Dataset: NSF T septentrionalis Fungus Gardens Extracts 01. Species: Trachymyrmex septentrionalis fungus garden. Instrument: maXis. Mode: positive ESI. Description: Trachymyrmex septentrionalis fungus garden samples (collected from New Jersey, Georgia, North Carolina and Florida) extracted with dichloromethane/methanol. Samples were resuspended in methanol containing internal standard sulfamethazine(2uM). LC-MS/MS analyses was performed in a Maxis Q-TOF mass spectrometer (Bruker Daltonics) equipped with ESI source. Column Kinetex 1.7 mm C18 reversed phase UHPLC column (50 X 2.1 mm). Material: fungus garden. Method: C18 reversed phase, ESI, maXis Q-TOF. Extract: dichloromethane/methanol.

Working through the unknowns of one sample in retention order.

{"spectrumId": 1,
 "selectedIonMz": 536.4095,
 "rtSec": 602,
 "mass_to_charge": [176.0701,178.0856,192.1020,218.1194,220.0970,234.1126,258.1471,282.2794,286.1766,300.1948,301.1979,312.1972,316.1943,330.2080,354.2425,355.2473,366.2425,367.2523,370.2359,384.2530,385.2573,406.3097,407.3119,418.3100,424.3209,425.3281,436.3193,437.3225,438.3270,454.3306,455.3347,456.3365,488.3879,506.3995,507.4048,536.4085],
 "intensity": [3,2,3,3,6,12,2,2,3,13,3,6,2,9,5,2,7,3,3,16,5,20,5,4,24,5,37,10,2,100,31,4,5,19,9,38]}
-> Tentative composition C35H54NO3+.
Fragment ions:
220.0970 = C12H14NO3+
234.1126 = C13H16NO3+
300.1948 = C19H26NO2+
354.2425 = C23H32NO2+
366.2425 = C24H32NO2+
384.2530 = C24H34NO3+
406.3097 = C28H40NO+
424.3209 = C28H42NO2+
436.3193 = C29H42NO2+
454.3306 = C29H44NO3+ loss of C6H10
488.3879 = C34H50NO+ loss of CH4O2
506.3995 = C34H52NO2+ loss of CH2O
536.4085 = precursor

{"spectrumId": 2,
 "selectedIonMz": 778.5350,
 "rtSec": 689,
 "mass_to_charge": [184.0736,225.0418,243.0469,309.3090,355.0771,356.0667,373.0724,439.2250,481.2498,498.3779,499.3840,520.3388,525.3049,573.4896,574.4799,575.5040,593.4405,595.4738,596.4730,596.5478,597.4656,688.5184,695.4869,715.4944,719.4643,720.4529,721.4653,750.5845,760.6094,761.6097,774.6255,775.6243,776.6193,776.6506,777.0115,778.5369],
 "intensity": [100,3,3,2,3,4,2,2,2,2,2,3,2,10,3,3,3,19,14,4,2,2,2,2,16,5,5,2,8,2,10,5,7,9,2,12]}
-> Likely the lipid PC 36:6 (C44H76NO8P, [M+H]+).
Fragment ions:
184.0736 = C5H15NO4P+
719.4643 = C41H68O8P+ loss of C3H9N
778.5369 = precursor

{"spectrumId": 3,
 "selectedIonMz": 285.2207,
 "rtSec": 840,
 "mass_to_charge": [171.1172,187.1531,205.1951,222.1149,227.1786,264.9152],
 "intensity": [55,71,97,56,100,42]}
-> Tentative composition C20H29O+.
Candidates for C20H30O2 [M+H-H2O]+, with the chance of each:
Daturabietatriene, CC(C)(O)c1ccc2c(c1)CCC1C(C)(CO)CCCC21C: 16%
not listed: 84%
Fragment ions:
171.1172 = C13H15+
205.1951 = C15H25+ loss of C5H4O
227.1786 = C17H23+ loss of C3H6O
